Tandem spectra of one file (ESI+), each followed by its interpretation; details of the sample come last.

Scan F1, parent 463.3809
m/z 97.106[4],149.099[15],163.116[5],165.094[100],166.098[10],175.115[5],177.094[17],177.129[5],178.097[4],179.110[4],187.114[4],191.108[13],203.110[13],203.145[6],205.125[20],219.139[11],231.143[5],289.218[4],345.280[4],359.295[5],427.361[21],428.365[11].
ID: Ion formula probably C29H51O4+. Another ion of the same compound would help confirm this. Some main peaks are unassigned, so the spectrum may be mixed. RT = 502 s

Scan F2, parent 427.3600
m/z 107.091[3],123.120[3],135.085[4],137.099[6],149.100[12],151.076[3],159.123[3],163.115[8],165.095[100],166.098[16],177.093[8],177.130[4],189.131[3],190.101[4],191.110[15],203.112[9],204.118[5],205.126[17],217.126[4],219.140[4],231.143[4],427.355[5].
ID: The ion is C29H47O2+. This scan alone may not settle the call. Some main peaks are unassigned, so the spectrum may be mixed. RT = 499 s

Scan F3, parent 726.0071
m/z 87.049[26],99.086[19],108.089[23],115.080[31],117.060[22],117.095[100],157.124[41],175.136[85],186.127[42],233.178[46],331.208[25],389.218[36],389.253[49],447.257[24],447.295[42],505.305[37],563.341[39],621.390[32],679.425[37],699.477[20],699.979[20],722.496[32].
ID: No formula scored well. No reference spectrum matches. RT = 533 s

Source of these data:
Species: Mus musculus
Instrument: impact
This injection: material: feces; treatment: Trypanosoma cruzi infection (CL+Luc); extract: 50% methanol; latitude and longitude as deposited: 32.84 N, 117.26 W; health: Chagas disease (infected); method: LC-MS C18 positive ESI, maXis Impact; infection phase: post; time: day 3 post-infection
